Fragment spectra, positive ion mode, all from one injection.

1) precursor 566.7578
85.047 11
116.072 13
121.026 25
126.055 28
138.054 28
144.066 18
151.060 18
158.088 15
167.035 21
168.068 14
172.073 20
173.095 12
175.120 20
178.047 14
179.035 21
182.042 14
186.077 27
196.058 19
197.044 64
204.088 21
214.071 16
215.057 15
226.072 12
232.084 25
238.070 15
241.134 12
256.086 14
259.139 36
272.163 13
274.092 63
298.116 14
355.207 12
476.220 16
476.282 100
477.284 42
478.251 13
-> Small ions: 144.066 C6H10NO3+. It comes off at 0.7 min.

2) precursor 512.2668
107.084 13
109.100 21 C8H13+
126.021 25 C2H8NO3S+
133.101 22 C10H13+
135.117 17 C10H15+
143.086 15 C11H11+
145.102 24 C11H13+
147.115 16
149.096 18 C10H13O+
157.106 16 C9H17S+
159.119 37
161.132 17 C12H17+
175.148 14 C13H19+
185.132 19 C14H17+
189.131 20 C10H21OS+
199.147 17 C15H19+
211.150 16 C16H19+
213.163 15 C16H21+
217.156 19
225.165 29 C17H21+
239.181 20
253.195 28 C19H25+
271.207 62
272.208 18
281.226 72 C21H29+
282.227 28
299.237 100 C21H31O+
300.240 44
317.249 29
318.249 15 C17H36NO2S+
335.243 14
337.250 15
351.232 21 C24H31O2+
379.300 44
380.302 15
397.309 92
-> Likely formula C26H41NO7S ([M+H]+, ion C26H42NO7S+). This scan alone may not settle the call. It comes off at 2.3 min.

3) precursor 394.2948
79.054 10 C6H7+
81.071 20 C6H9+
82.068 10
85.029 40 C4H5O2+
86.027 8
91.053 9 C7H7+
95.084 16
107.049 14 C7H7O+
107.085 24 C8H11+
109.099 25
131.086 22 C10H11+
133.102 13 C10H13+
144.101 21 C7H14NO2+
145.104 18
147.041 12
147.089 9
147.117 9 C11H15+
149.022 14
149.098 15
149.130 14
150.038 8
157.092 10
159.117 23 C12H15+
167.033 10 C8H7O4+
173.132 15 C13H17+
179.035 100 C9H7O4+
179.078 10
180.037 11
193.159 8 C13H21O+
197.044 75
198.050 12
223.108 11
266.101 9
273.075 9
287.090 33
394.294 43 precursor
-> Ion formula probably C23H40NO4+. It comes off at 3.0 min.

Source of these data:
Species: Mus musculus
MS platform: impact
Material: feces
Genotype: ApoE knockout
Dataset: ApoE-Knockout Mice Hypoxia Antibiotics
Accession: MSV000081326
